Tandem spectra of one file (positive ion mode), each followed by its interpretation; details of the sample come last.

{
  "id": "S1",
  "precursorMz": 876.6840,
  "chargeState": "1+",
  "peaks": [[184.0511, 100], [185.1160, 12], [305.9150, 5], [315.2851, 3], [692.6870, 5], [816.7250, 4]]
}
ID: Ion C52H95NO7P+, likely [M+H]+ of C52H94NO7P; structure open. This scan alone may not settle the call. It comes off at 30.0 min.
Assigned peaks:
  185.1160: C10H17O3+
  692.6870: C45H90NO3+

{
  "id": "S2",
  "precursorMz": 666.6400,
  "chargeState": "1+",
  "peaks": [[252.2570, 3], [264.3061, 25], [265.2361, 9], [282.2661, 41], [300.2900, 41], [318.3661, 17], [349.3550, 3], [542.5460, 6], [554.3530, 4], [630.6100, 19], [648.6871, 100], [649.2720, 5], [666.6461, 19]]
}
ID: Ion formula probably C42H84NO4+. Much of the strong signal is not assigned to this ion. It comes off at 30.0 min.

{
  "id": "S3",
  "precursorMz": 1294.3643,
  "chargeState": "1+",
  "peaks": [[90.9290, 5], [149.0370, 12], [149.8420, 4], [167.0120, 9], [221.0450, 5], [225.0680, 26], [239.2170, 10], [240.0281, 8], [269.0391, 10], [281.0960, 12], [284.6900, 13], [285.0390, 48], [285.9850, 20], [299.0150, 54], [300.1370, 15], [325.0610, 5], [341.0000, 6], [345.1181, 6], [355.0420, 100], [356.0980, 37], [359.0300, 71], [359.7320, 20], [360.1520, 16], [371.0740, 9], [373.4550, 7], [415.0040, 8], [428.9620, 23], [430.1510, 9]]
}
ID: Likely siloxane background ion. This scan alone may not settle the call. It comes off at 30.0 min.

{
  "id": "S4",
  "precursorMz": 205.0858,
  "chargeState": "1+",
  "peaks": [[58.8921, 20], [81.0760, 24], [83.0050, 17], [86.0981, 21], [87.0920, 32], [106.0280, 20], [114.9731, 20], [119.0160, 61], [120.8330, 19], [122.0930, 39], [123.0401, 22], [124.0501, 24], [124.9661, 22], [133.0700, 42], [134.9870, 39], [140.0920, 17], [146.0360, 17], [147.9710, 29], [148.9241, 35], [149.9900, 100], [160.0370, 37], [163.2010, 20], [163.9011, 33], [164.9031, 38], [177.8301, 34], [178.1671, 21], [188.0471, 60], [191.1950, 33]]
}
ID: No confident formula. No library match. It comes off at 30.0 min.

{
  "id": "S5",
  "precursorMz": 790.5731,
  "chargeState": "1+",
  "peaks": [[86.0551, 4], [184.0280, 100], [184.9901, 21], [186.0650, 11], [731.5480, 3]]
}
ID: A weak lead: PC O-38:7, C46H81NO7P, [M]+. This scan alone may not settle the call. It comes off at 30.0 min.
Assigned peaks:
  184.0280: C8H9O3P+•

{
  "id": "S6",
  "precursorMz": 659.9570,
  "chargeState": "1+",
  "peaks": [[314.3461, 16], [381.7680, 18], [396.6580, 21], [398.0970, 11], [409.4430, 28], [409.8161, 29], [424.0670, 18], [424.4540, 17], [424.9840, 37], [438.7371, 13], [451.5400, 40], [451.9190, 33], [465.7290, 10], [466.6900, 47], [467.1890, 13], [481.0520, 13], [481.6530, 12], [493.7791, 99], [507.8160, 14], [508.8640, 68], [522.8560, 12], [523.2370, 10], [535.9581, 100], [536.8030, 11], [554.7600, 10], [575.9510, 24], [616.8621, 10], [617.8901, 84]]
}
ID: Likely inorganic or metal-containing ion. It comes off at 30.0 min.

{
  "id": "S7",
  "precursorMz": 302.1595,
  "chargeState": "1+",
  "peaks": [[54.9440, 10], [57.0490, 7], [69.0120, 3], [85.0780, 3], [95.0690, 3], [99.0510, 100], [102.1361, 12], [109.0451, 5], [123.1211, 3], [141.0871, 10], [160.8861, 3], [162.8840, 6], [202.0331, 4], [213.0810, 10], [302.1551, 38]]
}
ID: Ion formula C14H24NO6+; adduct and structure open. This scan alone may not settle the call. Much of the strong signal is not assigned to this ion. It comes off at 30.0 min.

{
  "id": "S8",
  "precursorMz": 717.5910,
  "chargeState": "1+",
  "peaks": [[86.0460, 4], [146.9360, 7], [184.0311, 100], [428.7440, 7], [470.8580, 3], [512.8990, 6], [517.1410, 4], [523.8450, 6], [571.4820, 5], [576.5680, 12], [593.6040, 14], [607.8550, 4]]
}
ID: Likely the lipid PE-Cer 38:1;O2 (C40H81N2O6P, [M+H]+). It comes off at 30.1 min.
Assigned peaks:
  571.4820: C34H68O4P+
  576.5680: C38H74NO2+

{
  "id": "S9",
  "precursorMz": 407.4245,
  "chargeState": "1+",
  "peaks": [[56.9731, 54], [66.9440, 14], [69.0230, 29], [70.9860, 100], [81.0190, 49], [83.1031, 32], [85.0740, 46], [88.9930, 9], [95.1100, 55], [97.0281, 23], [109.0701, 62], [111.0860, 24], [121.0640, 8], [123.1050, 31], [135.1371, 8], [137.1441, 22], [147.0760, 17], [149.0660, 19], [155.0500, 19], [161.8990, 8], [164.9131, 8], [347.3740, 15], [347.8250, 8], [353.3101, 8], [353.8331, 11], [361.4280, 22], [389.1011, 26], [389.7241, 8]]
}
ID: No confident formula. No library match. It comes off at 30.1 min.

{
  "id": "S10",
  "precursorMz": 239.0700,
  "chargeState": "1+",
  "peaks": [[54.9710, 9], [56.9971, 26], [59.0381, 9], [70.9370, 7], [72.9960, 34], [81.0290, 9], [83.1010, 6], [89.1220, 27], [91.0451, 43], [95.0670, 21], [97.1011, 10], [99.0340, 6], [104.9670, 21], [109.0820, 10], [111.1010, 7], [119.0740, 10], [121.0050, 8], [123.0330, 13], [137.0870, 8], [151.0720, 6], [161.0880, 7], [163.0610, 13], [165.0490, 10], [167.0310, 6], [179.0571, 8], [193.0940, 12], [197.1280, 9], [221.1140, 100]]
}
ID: No confident formula. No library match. It comes off at 30.1 min.

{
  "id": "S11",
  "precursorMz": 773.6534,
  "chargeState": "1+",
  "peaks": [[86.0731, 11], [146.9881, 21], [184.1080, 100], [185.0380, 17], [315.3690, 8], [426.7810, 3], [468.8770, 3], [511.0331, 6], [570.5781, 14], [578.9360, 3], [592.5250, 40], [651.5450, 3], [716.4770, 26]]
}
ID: A weak lead: SM 39:1;O2, C44H89N2O6P, [M+H]+. It comes off at 30.1 min.

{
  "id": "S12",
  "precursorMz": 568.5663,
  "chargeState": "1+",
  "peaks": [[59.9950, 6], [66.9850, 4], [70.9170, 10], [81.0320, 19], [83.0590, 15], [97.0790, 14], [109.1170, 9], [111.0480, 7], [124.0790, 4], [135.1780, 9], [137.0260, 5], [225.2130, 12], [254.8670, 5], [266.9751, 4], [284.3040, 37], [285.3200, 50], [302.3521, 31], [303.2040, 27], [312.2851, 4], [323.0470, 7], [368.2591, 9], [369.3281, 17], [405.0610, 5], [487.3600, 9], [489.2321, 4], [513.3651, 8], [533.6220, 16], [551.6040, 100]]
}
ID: Ion formula probably C36H74NO3+. Much of the strong signal is not assigned to this ion. It comes off at 30.1 min.

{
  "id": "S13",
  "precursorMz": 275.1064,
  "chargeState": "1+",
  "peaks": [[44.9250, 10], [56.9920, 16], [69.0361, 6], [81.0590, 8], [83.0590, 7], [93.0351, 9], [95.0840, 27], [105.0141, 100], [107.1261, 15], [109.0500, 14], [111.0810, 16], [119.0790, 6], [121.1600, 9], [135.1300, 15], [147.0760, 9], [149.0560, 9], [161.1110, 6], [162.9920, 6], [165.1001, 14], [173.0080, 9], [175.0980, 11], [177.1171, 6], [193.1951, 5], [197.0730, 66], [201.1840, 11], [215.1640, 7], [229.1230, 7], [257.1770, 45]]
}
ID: No confident formula. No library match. It comes off at 30.1 min.

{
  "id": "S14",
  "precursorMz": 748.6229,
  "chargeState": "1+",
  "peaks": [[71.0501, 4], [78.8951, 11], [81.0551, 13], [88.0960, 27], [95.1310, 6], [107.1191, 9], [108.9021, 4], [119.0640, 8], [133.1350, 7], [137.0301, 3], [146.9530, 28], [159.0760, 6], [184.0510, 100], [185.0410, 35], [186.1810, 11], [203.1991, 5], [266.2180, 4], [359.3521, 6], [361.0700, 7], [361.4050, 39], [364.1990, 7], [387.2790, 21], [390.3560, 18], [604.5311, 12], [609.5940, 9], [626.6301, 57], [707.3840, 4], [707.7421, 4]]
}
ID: A weak lead: PC O-34:0, C42H86NO7P, [M+H]+. It comes off at 30.1 min.

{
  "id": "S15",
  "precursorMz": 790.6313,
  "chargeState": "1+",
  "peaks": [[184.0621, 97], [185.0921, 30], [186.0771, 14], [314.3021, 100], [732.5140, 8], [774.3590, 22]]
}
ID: Ion formula probably C44H89NO8P+. It comes off at 30.1 min.

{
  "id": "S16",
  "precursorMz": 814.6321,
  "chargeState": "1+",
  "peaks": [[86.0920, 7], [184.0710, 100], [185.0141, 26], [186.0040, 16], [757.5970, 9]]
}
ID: Ion formula C46H89NO8P+; adduct and structure open. It comes off at 30.1 min.

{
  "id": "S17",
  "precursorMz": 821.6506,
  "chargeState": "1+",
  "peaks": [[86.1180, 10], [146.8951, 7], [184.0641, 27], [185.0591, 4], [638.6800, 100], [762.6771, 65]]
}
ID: Ion C46H91N2NaO6P+, likely [M+Na]+ of C46H91N2O6P; structure open. This scan alone may not settle the call. It comes off at 30.1 min.
Assigned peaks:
  638.6800: C42H88NO2+

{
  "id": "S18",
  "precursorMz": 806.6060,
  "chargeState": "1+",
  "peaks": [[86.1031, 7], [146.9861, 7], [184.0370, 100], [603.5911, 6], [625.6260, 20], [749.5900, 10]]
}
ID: Ion formula probably C47H85NO7P+. It comes off at 30.1 min.
Assigned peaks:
  184.0370: C4H11NO5P+
  625.6260: C44H81O+

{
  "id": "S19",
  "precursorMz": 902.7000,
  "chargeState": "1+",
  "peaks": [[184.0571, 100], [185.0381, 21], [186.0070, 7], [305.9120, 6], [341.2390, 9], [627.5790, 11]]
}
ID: Ion formula probably C54H97NO7P+. This scan alone may not settle the call. It comes off at 30.1 min.

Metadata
Sample origin: Homo sapiens
Instrument: Orbitrap Eclipse
Study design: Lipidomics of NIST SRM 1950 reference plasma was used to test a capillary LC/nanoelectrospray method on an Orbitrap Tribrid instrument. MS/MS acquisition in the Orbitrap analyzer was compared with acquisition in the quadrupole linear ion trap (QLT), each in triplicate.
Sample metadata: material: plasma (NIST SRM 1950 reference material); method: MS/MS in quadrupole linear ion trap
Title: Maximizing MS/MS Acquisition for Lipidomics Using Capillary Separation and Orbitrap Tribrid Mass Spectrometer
